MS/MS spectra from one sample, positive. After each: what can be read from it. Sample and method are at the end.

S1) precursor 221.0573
{71.9879  40, 107.0591  483 C6H7N2+, 108.0666  904 C6H8N2+•, 109.0714  132, 114.0333  43, 120.0778  128, 136.9293  63, 144.0668  44, 145.0669  42, 146.0684  62, 149.0194  124, 150.8553  44, 153.0730  47, 156.9959  45, 158.0692  146 C9H8N3+, 159.0773  147 C9H9N3+•, 160.0090  46, 168.0532  91, 169.0657  65, 170.0671  65, 180.9914  46, 183.9920  51, 185.0802  965 C10H9N4+, 186.0885  1000 C10H10N4+•, 187.0927  183, 196.9361  41, 219.0477  65, 221.0580  196 C10H10ClN4+ (precursor)}
-> Likely formula C10H9ClN4 ([M+H]+, ion C10H10ClN4+). Confidence 0.89. It comes off at 45 s.
Ranked candidates for C10H9ClN4 [M+H]+: 0.25 4-N-(6-chloropyridazin-3-yl)benzene-1,4-diamine, Nc1ccc(Nc2ccc(Cl)nn2)cc1; 0.04 4-N-(5-chloropyrimidin-2-yl)benzene-1,4-diamine, Nc1ccc(Nc2ncc(Cl)cn2)cc1; 0.03 Nc1ccc(Nc2nccc(Cl)n2)cc1 (in silico); 0.68 not listed

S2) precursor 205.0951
{91.0522  88, 115.0536  275 C9H7+, 116.0534  50, 117.0570  222 C8H7N+•, 118.0640  940 C8H8N+, 119.0676  75, 130.0638  221 C9H8N+ indolylmethyl (quinolinium), 132.0793  290 C9H10N+, 133.0810  71, 142.0639  266 C10H8N+, 143.0712  579 C10H9N+•, 144.0789  351 C10H10N+, 145.0822  43, 146.0584  1000 C9H8NO+, 147.0614  109, 159.0912  190 C10H11N2+ tryptophan immonium, 170.0584  212 C11H8NO+, 188.0686  106 C11H10NO2+}
-> [M+H]+ of C11H12N2O2, probably Tryptophan, NC(Cc1c[nH]c2ccccc12)C(=O)O. Likely class: Indoles and derivatives. Confidence 0.72. It comes off at 47 s.
Ranked candidates for C11H12N2O2 [M+H]+: 0.72 Tryptophan, NC(Cc1c[nH]c2ccccc12)C(=O)O; 0.28 not listed

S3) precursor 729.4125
{156.0832  120, 157.0918  120, 169.0986  129, 185.0936  249, 185.1670  319, 200.9314  120, 213.1590  338 C11H21N2O2+, 226.1140  168 C5H16N5O5+, 262.1374  303, 264.0307  129, 284.1224  583, 302.1817  127 C12H24N5O4+, 344.8968  131, 360.1836  164, 371.1553  262, 417.2637  118, 427.0024  151, 430.2272  674, 431.2314  260, 432.2393  120, 490.2035  137 C20H32N3O11+, 499.2525  203 C25H39O10+, 517.2598  456, 518.2603  162, 555.5489  124, 583.3057  118, 681.8220  125, 729.4127  1000 C32H57N8O11+ (precursor)}
-> Best ion formula, uncertain: C32H57N8O11+. A better scan would help confirm this. Confidence 0.72. It comes off at 48 s.
Ranked candidates for C32H56N8O11 [M+H]+: 0.26 CC(C)CC(NC(=O)C(N)C(C)C)C(=O)NC(CO)C(=O)N1CCCC1C(=O)NC(C)C(=O)NC(CC(=O)O)C(=O)NC(CCCCN)C(=O)O; 0.74 not listed

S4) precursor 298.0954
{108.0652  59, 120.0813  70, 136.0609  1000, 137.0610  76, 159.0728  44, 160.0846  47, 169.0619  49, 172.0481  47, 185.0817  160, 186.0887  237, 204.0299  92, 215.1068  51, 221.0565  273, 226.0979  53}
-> Fragments with one fitting formula: 108.0652 C3H10NO3+. No formula scored well. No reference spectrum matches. It comes off at 52 s.

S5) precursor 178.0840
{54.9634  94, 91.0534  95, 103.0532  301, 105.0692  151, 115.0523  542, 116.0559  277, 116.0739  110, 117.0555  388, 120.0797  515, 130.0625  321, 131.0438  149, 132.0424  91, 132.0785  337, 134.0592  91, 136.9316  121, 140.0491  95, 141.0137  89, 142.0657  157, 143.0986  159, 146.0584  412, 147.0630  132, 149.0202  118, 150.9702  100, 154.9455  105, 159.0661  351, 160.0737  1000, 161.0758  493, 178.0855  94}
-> Mass differences fit H2O to 160.0737, CH4O to 146.0584, CH2O2 to 132.0785. Fragments with one fitting formula: 105.0692 C8H9+, 103.0532 C8H7+, 91.0534 C7H7+. No formula scored well. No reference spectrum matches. It comes off at 79 s.

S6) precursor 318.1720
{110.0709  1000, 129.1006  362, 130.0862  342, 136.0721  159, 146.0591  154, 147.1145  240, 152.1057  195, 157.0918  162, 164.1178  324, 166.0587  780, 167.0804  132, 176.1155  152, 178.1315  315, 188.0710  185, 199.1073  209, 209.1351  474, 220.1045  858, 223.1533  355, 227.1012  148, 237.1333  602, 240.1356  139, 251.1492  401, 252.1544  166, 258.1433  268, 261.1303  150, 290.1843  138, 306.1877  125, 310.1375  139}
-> Fragments with one fitting formula: 130.0862 C6H12NO2+. No formula scored well. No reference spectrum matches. It comes off at 83 s.

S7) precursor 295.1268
{103.0560  216, 107.0488  111 C7H7O+, 110.0685  130, 113.0337  61 C4H5N2O2+, 117.9597  62, 120.0800  1000, 121.0812  141, 122.0843  63, 129.0693  71 C10H9+, 129.1009  69, 131.0664  76, 136.0757  86 C8H10NO+, 147.1128  95 C6H15N2O2+, 149.0578  102 C9H9O2+, 159.0025  60 C4H3N2O5+, 166.0842  136 C9H12NO2+, 168.0794  86 C12H10N+, 168.9155  62, 170.9288  59, 186.0903  129 C12H12NO+, 192.0974  71, 197.9306  64, 211.0677  58, 231.9460  63, 232.0946  250 C13H14NO3+, 233.9180  68, 255.8809  62, 278.1017  96 C14H16NO5+}
-> Likely formula C14H18N2O5 ([M+H]+, ion C14H19N2O5+). Confidence 0.84. It comes off at 85 s.
Ranked candidates for C14H18N2O5 [M+H]+: 0.38 Glutamylphenylalanine, NC(CCC(=O)NC(Cc1ccccc1)C(=O)O)C(=O)O; 0.03 Gaburedin A, O=C(O)CCCNC(=O)NC(Cc1ccccc1)C(=O)O; 0.59 not listed

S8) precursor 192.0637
{91.0525  42 C7H7+, 103.0584  44, 105.9746  56, 107.0489  82 C7H7O+, 108.0536  42, 110.0722  83, 117.0571  167 C8H7N+•, 118.0634  179 C8H8N+, 119.0475  150 C8H7O+, 120.0503  82, 123.0406  64, 123.0592  41, 126.9507  56, 128.0487  171 C9H6N+, 129.0521  53, 133.0547  42, 135.0421  55 C8H7O2+, 136.0329  42, 136.9316  40, 138.0635  251, 146.0590  1000 C9H8NO+, 146.0942  63, 147.0623  301}
-> [M+H]+ of C10H9NO3; probably 5-hydroxyindole-3-acetic acid, O=C(O)Cc1c[nH]c2ccc(O)cc12 or a near isomer. Likely class: Indoles and derivatives. Confidence 0.76. It comes off at 98 s.
Ranked candidates for C10H9NO3 [M+H]+: 0.47 5-hydroxyindole-3-acetic acid, O=C(O)Cc1c[nH]c2ccc(O)cc12; 0.53 not listed

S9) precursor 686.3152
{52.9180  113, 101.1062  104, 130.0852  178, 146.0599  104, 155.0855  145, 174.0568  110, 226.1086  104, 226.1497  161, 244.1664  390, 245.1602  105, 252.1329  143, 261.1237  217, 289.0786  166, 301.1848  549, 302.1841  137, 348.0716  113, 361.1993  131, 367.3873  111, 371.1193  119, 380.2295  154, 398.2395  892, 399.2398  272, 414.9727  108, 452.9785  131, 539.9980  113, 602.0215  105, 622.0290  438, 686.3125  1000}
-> Fragments with one fitting formula: 155.0855 C12H11+, 101.1062 C5H13N2+. No formula scored well. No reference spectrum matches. It comes off at 118 s.

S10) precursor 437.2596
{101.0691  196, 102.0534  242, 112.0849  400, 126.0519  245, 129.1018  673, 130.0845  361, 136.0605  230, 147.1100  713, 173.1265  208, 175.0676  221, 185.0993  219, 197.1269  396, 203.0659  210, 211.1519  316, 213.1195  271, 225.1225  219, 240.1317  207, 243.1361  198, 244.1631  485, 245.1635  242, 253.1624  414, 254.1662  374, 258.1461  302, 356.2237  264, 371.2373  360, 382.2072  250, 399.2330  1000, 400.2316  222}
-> Fragments with one fitting formula: 102.0534 C4H8NO2+, 101.0691 C4H9N2O+. No formula scored well. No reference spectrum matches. It comes off at 140 s.

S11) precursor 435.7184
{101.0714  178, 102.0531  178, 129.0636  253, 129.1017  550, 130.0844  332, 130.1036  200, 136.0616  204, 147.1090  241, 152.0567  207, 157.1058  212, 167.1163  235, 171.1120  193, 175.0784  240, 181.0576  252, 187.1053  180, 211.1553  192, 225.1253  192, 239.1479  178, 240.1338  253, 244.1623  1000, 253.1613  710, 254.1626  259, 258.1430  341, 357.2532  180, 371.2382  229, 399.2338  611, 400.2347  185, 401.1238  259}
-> Fragments with one fitting formula: 102.0531 C4H8NO2+, 101.0714 C4H9N2O+. No formula scored well. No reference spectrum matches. It comes off at 142 s.

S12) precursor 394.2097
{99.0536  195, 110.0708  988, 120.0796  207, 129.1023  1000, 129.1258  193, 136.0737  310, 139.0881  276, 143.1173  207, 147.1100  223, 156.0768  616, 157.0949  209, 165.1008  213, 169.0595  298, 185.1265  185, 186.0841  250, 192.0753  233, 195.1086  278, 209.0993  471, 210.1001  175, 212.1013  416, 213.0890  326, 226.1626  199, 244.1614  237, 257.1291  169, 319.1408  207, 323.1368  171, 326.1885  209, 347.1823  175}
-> No formula scored well. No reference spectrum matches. It comes off at 161 s.

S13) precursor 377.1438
{91.0518  172, 110.0691  376, 112.0866  162 C5H10N3+, 115.0862  151 C5H11N2O+, 122.0685  296, 129.0996  214, 132.0791  213 C9H10N+, 135.0287  201, 136.0741  674 C8H10NO+, 142.0639  223 C10H8N+, 152.0568  172 C7H8N2O2+•, 153.1045  156, 157.0995  173 C12H13+, 167.0865  172, 169.0965  160 C8H13N2O2+, 172.0869  467 C10H10N3+, 198.0642  223 C11H8N3O+, 198.1071  164, 199.1030  193, 211.0713  170 C9H11N2O4+, 216.0758  260 C11H10N3O2+, 216.1309  169, 226.1580  169 C16H20N+, 232.1067  187 C12H14N3O2+, 243.0865  1000, 244.0899  244, 255.1033  177, 377.1420  661 C17H21N4O6+ (precursor)}
-> [M+H]+ of C17H20N4O6; best candidate, uncertain: Riboflavin, Cc1cc2nc3c(=O)[nH]c(=O)nc-3n(CC(O)C(O)C(O)CO)c2cc1C. Confidence 0.58. It comes off at 167 s.
Ranked candidates for C17H20N4O6 [M+H]+: 0.58 Riboflavin, Cc1cc2nc3c(=O)[nH]c(=O)nc-3n(CC(O)C(O)C(O)CO)c2cc1C; 0.10 Cc1ccc2c(nc3c(=O)[nH]c(=O)nc-3n2CC(O)C(O)C(O)CO)c1C; 0.32 not listed

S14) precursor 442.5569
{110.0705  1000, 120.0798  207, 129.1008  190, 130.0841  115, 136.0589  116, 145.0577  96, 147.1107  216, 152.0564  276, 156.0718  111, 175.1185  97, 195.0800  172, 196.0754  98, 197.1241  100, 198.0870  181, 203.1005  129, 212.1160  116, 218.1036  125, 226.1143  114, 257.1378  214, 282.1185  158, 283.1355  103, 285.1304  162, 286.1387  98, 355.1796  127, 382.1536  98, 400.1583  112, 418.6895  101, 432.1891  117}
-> Fragments with one fitting formula: 147.1107 C6H15N2O2+. No formula scored well. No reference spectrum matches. It comes off at 171 s.

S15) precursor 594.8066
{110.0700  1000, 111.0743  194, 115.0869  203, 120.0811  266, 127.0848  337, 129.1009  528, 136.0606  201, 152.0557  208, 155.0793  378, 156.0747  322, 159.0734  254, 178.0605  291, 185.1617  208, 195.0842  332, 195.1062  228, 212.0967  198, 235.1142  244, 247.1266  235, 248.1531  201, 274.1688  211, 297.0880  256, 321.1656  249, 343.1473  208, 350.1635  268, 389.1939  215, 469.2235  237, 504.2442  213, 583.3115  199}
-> Fragments with one fitting formula: 115.0869 C5H11N2O+. No formula scored well. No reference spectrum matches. It comes off at 171 s.

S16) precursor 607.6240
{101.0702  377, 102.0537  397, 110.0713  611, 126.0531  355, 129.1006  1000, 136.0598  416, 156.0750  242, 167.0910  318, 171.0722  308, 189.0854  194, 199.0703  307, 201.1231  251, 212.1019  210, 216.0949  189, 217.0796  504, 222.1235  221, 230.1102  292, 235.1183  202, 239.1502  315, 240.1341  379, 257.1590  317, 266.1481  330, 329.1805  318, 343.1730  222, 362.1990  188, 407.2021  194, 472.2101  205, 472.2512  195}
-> Fragments with one fitting formula: 102.0537 C4H8NO2+, 101.0702 C4H9N2O+. No formula scored well. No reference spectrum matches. It comes off at 172 s.

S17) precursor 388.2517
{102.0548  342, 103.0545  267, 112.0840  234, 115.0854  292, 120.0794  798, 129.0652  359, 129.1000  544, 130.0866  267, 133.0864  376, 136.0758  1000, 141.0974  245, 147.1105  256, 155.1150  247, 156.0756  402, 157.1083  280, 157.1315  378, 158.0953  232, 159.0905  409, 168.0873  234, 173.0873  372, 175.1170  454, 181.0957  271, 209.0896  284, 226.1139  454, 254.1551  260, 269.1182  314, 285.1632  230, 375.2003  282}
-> Best ion formula, uncertain: C16H38NO9+. A better scan would help confirm this. It comes off at 172 s.

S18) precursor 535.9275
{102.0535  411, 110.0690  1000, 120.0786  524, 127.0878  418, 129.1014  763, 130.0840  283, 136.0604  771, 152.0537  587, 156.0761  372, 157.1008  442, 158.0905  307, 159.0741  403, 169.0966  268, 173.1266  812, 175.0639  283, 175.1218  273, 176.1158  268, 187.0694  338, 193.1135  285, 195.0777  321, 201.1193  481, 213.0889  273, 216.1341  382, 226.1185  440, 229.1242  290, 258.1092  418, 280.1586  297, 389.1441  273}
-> Fragments with one fitting formula: 157.1008 C12H13+, 102.0535 C4H8NO2+. No formula scored well. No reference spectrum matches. It comes off at 176 s.

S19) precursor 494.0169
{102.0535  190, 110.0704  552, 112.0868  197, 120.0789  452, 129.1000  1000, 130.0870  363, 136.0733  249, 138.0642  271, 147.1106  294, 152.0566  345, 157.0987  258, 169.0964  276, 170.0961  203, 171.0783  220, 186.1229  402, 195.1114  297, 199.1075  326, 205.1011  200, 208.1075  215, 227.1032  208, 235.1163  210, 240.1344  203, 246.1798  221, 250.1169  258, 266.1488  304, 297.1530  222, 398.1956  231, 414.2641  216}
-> Fragments with one fitting formula: 170.0961 C12H12N+, 102.0535 C4H8NO2+. No formula scored well. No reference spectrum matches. It comes off at 177 s.

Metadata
Sample origin: Homo sapiens
Acquired on: maXis
Material: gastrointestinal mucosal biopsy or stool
Method: aqueous extract, maXis
Project: Human dataset
